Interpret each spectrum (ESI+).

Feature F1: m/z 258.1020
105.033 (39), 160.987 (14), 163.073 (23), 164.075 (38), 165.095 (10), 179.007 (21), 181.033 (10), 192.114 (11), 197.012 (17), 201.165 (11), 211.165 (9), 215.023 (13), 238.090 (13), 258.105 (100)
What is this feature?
Formula: undetermined. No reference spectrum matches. Eluted at 3.8 min.

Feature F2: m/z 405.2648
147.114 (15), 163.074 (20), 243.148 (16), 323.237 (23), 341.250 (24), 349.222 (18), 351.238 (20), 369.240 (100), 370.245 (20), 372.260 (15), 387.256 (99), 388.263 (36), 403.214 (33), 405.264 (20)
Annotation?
Fragment formulas: 369.240 C24H33O3+, 323.237 C23H31O+. Tentative composition C24H37O5+. Eluted at 3.9 min.

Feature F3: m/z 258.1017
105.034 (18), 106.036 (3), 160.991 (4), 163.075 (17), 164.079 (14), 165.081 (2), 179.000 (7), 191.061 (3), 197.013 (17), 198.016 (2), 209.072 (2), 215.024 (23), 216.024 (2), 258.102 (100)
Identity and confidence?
Likely calcium adduct ion: CaC10H20NO4+. (p = 0.52). Eluted at 3.9 min.

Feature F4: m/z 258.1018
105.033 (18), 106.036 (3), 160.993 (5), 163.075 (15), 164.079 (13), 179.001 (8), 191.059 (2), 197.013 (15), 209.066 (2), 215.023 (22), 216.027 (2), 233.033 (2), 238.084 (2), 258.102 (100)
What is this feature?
Likely calcium adduct ion: CaC10H20NO4+. (p = 0.52). Eluted at 3.9 min.

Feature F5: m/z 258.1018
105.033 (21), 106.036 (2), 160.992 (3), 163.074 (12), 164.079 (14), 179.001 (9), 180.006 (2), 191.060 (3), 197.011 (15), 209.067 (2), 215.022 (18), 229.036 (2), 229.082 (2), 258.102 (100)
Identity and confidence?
Likely calcium adduct ion: CaC10H20NO4+. (p = 0.52). Eluted at 3.9 min.

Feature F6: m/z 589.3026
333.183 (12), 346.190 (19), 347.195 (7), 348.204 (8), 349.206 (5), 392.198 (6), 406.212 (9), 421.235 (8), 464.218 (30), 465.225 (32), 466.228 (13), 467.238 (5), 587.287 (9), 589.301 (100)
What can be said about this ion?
Likely formula C33H40N4O6 ([M+H]+, ion C33H41N4O6+). Class: Tetrapyrroles and derivatives. (p = 0.84). Eluted at 3.9 min.
Chance of each structure for C33H40N4O6 [M+H]+: CC=C1C(=CC2=NC(=Cc3[nH]c(CC4NC(=O)C(CC)=C4C)c(C)c3CCC(=O)O)C(CCC(=O)O)=C2C)NC(=O)C1C (in silico): 0.13 | other: 0.87

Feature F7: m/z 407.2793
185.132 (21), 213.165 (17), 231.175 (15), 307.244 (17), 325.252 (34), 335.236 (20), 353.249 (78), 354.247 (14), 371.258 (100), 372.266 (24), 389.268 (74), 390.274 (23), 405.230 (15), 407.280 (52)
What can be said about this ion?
Losses from the precursor: H2O to 389.268, 2 H2O to 371.258. Likely 3-alpha-7-beta-12-keto, CC(CCC(=O)O)C1CCC2C3C(O)CC4CC(O)CCC4(C)C3CC(=O)C12C or a close isomer (C24H38O5, [M+H]+). Class: Steroids and steroid derivatives. (p = 0.76). Eluted at 3.9 min.
Chance of each structure for C24H38O5 [M+H]+: 3-alpha-7-beta-12-keto, CC(CCC(=O)O)C1CCC2C3C(O)CC4CC(O)CCC4(C)C3CC(=O)C12C: 0.24 | CC(CCC(=O)O)C1CCC2C3C(=O)CC4CC(O)CCC4(C)C3C(O)CC12C: 0.09 | 3alpha,12beta-Dihydroxy-11-oxo-5beta-cholan-24-oic Acid, CC(CCC(=O)O)C1CCC2C3CCC4CC(O)CCC4(C)C3C(=O)C(O)C12C: 0.08 | CC(CCC(=O)O)C1CC(=O)C2C3CCC4CC(O)CCC4(C)C3CC(O)C12C: 0.03 | other: 0.56

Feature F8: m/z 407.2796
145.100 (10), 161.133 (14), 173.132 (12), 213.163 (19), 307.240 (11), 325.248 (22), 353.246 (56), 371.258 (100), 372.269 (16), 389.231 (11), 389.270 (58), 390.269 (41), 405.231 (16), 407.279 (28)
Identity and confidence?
Losses from the precursor: 2 H2O to 371.258, 3 H2O to 353.246. Likely formula C24H38O5 ([M+H]+, ion C24H39O5+). Eluted at 3.9 min.

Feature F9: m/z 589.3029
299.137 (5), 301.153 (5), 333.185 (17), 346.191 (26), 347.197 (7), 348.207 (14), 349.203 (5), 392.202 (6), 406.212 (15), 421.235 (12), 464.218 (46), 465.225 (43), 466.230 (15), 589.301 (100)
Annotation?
Likely formula C33H40N4O6 ([M+H]+, ion C33H41N4O6+). Class: Tetrapyrroles and derivatives. (p = 0.83). Eluted at 4.0 min.
Chance of each structure for C33H40N4O6 [M+H]+: CC=C1C(=CC2=NC(=Cc3[nH]c(CC4NC(=O)C(CC)=C4C)c(C)c3CCC(=O)O)C(CCC(=O)O)=C2C)NC(=O)C1C (in silico): 0.10 | other: 0.90

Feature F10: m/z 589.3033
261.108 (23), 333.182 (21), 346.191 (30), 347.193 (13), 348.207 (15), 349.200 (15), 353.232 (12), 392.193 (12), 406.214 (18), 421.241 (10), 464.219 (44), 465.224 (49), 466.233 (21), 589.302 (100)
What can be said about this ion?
Tentative composition C33H41N4O6+. This scan alone may not settle the call. (p = 0.77). Eluted at 4.0 min.

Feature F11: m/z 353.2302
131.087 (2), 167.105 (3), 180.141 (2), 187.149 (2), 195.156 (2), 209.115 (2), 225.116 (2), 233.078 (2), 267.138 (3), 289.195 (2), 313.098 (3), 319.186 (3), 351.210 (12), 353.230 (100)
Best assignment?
Tentative composition C20H33O5+. This scan alone may not settle the call. Eluted at 4.0 min.

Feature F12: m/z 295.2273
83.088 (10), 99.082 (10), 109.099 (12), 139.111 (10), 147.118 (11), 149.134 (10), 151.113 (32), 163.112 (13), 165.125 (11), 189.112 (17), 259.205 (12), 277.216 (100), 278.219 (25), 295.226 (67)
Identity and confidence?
Losses from the precursor: H2O to 277.216, 2 H2O to 259.205. Composition C18H31O3+; not identified further. Eluted at 4.0 min.

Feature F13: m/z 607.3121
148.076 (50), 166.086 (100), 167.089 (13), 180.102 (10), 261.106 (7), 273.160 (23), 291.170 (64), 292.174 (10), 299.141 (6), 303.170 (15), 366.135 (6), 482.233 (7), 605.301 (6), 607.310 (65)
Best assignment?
Likely formula C33H42N4O7 ([M+H]+, ion C33H43N4O7+). Class: Tetrapyrroles and derivatives. (p = 0.70). Eluted at 4.1 min.

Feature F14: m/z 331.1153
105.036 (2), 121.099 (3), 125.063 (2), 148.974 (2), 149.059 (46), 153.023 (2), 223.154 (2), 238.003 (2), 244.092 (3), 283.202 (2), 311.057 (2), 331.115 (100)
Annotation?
Tentative composition C16H20NaO6+. (p = 0.79). Eluted at 4.1 min.

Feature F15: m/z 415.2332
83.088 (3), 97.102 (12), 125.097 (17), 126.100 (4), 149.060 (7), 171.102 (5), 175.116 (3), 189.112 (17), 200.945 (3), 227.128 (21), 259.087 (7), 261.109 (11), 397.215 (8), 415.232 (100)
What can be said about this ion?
Composition C21H35O8+; not identified further. This scan alone may not settle the call. Eluted at 4.1 min.

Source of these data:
Sample origin: Homo sapiens
MS platform: maXis
Study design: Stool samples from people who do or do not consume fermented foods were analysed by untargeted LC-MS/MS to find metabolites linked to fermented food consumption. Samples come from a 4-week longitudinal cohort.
Material: feces
Dataset: Danone fermentation study
Keywords: fecal, fermentation, fermented foods
